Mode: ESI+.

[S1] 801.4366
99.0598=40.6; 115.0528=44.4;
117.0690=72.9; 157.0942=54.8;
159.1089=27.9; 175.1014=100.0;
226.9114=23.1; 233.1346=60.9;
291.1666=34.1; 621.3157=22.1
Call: Fragments with one fitting formula: 117.0690 C9H9+, 115.0528 C9H7+. tR 10.7 min.

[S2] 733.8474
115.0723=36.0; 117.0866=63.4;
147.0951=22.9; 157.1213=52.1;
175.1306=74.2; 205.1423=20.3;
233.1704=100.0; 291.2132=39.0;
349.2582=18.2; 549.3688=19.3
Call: Fragments with one fitting formula: 157.1213 C9H17O2+. tR 9.6 min.

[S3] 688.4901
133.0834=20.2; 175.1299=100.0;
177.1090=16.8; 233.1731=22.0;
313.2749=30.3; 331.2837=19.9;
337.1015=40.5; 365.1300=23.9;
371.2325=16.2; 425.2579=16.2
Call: Best ion formula, uncertain: C37H71NO8P+. Confidence 0.66. tR 9.0 min.
Peak assignments: 175.1299 = C9H19O3+; 177.1090 = C8H17O4+; 233.1731 = C12H25O4+; 313.2749 = C22H35N+•; 331.2837 = C22H37NO+•

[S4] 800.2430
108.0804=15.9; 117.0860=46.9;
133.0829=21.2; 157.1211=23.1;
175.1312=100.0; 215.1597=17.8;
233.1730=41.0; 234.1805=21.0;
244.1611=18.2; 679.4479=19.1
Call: Fragments with one fitting formula: 157.1211 C9H17O2+, 108.0804 C7H10N+. tR 10.2 min.

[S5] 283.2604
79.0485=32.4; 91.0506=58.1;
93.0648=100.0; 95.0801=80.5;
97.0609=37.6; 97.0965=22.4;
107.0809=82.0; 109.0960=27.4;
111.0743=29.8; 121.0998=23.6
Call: Best ion formula, uncertain: C18H35O2+. This scan alone may not settle the call. Much of the strong signal is not assigned to this ion. tR 7.5 min.

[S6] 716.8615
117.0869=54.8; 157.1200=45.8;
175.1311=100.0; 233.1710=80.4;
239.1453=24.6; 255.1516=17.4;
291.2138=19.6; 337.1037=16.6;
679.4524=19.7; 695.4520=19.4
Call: No annotation. tR 10.9 min.

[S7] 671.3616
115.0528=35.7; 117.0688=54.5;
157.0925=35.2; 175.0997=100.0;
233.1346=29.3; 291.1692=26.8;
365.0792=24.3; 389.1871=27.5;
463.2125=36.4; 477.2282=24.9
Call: Fragments with one fitting formula: 117.0688 C9H9+, 115.0528 C9H7+. tR 10.6 min.

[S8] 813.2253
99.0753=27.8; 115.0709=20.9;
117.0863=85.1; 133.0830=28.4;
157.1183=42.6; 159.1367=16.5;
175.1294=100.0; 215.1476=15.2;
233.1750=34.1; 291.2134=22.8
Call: Fragments with one fitting formula: 159.1367 C9H19O2+. tR 10.9 min.

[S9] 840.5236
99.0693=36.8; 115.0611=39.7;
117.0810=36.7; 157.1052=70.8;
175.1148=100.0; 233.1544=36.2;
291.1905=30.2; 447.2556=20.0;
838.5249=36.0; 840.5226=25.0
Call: Unassigned. tR 10.8 min.

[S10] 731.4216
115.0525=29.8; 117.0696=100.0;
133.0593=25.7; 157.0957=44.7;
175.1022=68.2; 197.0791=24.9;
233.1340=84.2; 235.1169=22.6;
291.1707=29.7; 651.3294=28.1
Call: Fragments with one fitting formula: 117.0696 C9H9+, 115.0525 C9H7+. tR 10.7 min.

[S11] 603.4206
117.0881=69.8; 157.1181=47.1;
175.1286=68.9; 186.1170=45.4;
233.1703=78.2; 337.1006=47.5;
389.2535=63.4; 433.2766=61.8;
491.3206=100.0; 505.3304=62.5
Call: Unknown. tR 10.3 min.

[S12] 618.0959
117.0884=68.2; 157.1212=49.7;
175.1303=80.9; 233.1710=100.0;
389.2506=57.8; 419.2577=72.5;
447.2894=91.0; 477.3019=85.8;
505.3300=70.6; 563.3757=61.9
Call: Fragments with one fitting formula: 157.1212 C9H17O2+. tR 10.2 min.

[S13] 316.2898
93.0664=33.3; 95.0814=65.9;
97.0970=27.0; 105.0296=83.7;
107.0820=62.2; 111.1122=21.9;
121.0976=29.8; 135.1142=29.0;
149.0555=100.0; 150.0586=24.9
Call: No confident match or formula. tR 8.5 min.

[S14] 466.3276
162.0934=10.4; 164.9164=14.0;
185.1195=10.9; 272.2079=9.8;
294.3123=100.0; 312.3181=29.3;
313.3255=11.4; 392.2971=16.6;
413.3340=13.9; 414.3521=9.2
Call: Probably LPE O-18:1, C23H48NO6P, as [M+H]+. tR 7.5 min.

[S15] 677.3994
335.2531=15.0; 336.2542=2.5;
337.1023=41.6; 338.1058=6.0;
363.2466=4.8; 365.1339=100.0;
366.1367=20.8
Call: Tentative formulas, best first: C34H62O11P+ (100% of fragment height). tR 8.8 min.

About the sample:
Species: Mus musculus
Acquired on: maXis
Preparation in this study: Feces extracted overnight in 70:30 methanol-water, homogenized; C18 HPLC or UPLC with water-acetonitrile 0.1% formic acid gradient; Bruker maXis qTOF, positive-ion data-dependent MS/MS.
Sample: material: feces; strain: C57BL/6NHsd
Data set: Letrozole Treated Mice Fecal Metabolome
